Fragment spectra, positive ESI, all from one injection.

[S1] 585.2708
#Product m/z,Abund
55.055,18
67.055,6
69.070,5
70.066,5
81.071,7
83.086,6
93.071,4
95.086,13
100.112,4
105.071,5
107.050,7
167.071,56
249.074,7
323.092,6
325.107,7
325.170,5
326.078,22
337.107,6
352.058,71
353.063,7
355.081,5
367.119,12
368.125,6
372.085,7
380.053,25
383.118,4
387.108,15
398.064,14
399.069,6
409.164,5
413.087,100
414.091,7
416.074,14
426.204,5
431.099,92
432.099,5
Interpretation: By mass alone: 95.086 C7H11+, 83.086 C6H11+, 81.071 C6H9+, 70.066 C4H8N+, 67.055 C5H7+, 55.055 C4H7+. Eluted at 5.7 min.

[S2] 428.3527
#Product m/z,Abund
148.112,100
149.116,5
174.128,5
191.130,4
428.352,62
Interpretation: By mass alone: 148.112 C10H14N+. Eluted at 5.8 min.

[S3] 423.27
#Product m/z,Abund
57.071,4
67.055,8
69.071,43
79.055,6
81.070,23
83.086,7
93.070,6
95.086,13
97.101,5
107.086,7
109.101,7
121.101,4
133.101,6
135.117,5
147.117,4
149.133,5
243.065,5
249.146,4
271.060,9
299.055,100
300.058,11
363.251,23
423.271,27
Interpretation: By mass alone: 135.117 C10H15+, 133.101 C10H13+, 109.101 C8H13+, 107.086 C8H11+, 95.086 C7H11+, 93.070 C7H9+, 83.086 C6H11+, 81.070 C6H9+, 79.055 C6H7+, 69.071 C5H9+, 67.055 C5H7+. Eluted at 5.9 min.

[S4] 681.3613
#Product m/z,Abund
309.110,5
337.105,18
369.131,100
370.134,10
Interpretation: Unknown. Eluted at 5.9 min.

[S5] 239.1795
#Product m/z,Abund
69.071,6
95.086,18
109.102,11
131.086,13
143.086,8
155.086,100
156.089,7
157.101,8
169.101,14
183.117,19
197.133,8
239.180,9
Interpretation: By mass alone: 169.101 C13H13+, 157.101 C12H13+, 155.086 C12H11+, 143.086 C11H11+, 131.086 C10H11+, 109.102 C8H13+, 95.086 C7H11+, 69.071 C5H9+. Eluted at 5.9 min.

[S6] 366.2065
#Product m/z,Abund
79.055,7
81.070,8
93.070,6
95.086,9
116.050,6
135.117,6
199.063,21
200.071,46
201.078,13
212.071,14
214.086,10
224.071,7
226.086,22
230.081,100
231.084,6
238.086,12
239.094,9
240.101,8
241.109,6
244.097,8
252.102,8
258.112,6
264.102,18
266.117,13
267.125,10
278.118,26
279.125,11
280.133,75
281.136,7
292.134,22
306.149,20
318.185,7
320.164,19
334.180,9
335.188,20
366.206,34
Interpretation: By mass alone: 135.117 C10H15+, 116.050 C8H6N+, 95.086 C7H11+, 93.070 C7H9+, 81.070 C6H9+, 79.055 C6H7+. Eluted at 5.9 min.

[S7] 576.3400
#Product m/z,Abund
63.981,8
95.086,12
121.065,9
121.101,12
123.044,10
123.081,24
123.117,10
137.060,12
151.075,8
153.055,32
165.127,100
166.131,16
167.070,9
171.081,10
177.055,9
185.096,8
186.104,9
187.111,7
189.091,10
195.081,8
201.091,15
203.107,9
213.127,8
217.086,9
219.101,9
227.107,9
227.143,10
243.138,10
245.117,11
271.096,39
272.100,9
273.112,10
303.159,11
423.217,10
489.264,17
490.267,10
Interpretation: By mass alone: 123.117 C9H15+, 95.086 C7H11+. Eluted at 6.1 min.

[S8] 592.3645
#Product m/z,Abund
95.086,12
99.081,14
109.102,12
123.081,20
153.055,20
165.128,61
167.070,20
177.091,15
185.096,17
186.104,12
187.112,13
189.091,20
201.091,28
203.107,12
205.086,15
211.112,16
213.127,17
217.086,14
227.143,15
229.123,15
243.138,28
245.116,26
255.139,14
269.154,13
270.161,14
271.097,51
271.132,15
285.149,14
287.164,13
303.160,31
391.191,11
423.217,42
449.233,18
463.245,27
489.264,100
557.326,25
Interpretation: By mass alone: 109.102 C8H13+, 95.086 C7H11+. Eluted at 6.1 min.

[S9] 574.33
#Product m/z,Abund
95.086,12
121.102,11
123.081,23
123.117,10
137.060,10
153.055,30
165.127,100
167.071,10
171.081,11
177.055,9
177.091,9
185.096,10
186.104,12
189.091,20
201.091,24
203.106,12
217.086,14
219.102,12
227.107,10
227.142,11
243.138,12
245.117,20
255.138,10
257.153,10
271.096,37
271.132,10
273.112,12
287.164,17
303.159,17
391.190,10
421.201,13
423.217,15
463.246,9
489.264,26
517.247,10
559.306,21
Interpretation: By mass alone: 123.117 C9H15+, 95.086 C7H11+. Eluted at 6.1 min.

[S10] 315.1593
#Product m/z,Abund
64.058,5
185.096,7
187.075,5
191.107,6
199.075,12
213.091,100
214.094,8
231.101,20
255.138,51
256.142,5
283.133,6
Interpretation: No annotation. Eluted at 6.2 min.

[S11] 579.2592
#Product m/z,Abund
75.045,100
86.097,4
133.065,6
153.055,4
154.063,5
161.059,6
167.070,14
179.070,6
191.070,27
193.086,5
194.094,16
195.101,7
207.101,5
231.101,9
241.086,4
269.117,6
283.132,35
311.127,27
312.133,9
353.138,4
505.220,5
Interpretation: By mass alone: 75.045 C3H7O2+. Eluted at 6.2 min.

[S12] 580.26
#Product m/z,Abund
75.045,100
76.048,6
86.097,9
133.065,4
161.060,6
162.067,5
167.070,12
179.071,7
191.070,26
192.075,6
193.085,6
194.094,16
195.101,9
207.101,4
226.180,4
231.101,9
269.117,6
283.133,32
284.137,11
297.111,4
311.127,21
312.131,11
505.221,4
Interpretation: By mass alone: 86.097 C5H12N+, 75.045 C3H7O2+. Eluted at 6.2 min.

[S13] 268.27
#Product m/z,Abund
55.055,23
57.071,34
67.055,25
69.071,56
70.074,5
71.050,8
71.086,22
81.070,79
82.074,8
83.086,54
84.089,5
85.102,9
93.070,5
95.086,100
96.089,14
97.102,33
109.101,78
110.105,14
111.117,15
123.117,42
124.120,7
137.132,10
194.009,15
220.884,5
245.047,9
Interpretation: By mass alone: 67.055 C5H7+, 57.071 C4H9+, 55.055 C4H7+. Eluted at 6.3 min.

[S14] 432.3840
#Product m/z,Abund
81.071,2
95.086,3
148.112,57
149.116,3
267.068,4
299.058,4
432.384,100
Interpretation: By mass alone: 148.112 C10H14N+, 95.086 C7H11+. Eluted at 6.3 min.

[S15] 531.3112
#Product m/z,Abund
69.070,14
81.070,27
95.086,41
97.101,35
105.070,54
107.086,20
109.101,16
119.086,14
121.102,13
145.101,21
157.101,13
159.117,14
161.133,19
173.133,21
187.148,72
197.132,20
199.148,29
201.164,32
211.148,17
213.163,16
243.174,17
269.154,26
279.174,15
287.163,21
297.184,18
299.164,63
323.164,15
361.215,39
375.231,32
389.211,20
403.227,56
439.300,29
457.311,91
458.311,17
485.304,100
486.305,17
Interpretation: By mass alone: 173.133 C13H17+, 161.133 C12H17+, 159.117 C12H15+, 157.101 C12H13+, 145.101 C11H13+, 119.086 C9H11+, 109.101 C8H13+, 107.086 C8H11+, 105.070 C8H9+, 97.101 C7H13+, 95.086 C7H11+, 81.070 C6H9+, 69.070 C5H9+. Eluted at 6.4 min.

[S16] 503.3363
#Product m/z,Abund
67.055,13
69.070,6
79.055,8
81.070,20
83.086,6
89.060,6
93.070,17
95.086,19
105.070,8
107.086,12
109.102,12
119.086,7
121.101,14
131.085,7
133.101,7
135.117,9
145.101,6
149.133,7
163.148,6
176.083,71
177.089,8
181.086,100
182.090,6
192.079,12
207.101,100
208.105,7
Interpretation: By mass alone: 163.148 C12H19+, 149.133 C11H17+, 145.101 C11H13+, 135.117 C10H15+, 133.101 C10H13+, 131.085 C10H11+, 119.086 C9H11+, 109.102 C8H13+, 107.086 C8H11+, 105.070 C8H9+, 95.086 C7H11+, 93.070 C7H9+, 89.060 C4H9O2+, 83.086 C6H11+, 81.070 C6H9+, 79.055 C6H7+, 69.070 C5H9+, 67.055 C5H7+. Eluted at 6.4 min.

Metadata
Species: Euphorbiaceae
Acquired on: Q-Exactive Plus
Preparation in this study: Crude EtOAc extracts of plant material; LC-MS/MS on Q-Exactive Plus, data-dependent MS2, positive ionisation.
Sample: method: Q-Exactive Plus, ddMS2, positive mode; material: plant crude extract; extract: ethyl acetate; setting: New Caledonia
Dataset: New Caledonian Euphorbiaceae part2
